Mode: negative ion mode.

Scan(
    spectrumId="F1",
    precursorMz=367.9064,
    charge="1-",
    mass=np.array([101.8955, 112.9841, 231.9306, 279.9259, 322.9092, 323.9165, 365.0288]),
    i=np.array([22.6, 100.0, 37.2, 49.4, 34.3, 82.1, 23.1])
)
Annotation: Likely inorganic or metal-containing ion. Elutes at 1989 s. Energy setting: 21.5.

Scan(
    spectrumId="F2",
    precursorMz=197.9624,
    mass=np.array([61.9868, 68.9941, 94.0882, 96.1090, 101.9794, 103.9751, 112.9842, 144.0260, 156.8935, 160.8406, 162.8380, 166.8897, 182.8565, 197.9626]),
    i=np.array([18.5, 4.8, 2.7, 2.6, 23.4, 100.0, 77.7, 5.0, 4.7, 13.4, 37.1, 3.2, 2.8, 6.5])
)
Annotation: Likely inorganic or metal-containing ion. Elutes at 1990 s. Energy setting: 21.5.

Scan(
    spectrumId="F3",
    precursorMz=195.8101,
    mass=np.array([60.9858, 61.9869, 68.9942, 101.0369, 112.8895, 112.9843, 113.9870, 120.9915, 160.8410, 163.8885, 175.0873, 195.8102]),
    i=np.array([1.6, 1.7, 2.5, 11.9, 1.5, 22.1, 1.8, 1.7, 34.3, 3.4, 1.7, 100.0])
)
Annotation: Likely inorganic or metal-containing ion. Elutes at 1990 s. Energy setting: 21.5.

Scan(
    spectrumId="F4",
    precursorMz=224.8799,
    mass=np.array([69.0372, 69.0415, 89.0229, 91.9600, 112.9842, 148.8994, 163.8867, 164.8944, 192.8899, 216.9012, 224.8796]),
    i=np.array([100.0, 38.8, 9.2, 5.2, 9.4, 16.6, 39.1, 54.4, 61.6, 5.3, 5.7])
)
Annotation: Likely inorganic or metal-containing ion. Elutes at 1990 s. Energy setting: 21.5.

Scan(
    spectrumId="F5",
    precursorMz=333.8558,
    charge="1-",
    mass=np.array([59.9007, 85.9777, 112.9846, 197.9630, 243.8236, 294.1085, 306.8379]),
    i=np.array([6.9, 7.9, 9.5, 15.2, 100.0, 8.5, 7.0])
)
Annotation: Likely inorganic or metal-containing ion. This scan alone may not settle the call. Elutes at 1991 s. Energy setting: 21.5.

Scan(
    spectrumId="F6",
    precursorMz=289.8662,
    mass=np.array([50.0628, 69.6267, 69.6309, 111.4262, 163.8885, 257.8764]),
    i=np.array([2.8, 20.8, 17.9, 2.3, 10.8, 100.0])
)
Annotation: Likely inorganic or metal-containing ion. This scan alone may not settle the call. Elutes at 1992 s. Energy setting: 21.5.

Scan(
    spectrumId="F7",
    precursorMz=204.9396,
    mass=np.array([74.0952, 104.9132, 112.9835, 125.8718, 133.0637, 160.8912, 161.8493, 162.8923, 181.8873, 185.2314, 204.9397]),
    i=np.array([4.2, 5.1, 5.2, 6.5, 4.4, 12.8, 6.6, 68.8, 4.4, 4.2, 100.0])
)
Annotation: Likely inorganic or metal-containing ion. Elutes at 1992 s. Energy setting: 21.5.

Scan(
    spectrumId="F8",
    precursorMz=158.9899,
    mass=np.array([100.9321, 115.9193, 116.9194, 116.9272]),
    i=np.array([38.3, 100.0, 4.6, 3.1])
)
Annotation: Likely inorganic or metal-containing ion. The spectrum may be mixed. Elutes at 1993 s. Energy setting: 21.5.

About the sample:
Sample origin: Solanum lycopersicum
MS platform: Thermo Q Exactive Plus Orbitrap
Strain: Moneymaker
Method: C30 reversed phase, negative mode
Treatment: hypoxia (48 h waterlogging)
Material: roots
Extract: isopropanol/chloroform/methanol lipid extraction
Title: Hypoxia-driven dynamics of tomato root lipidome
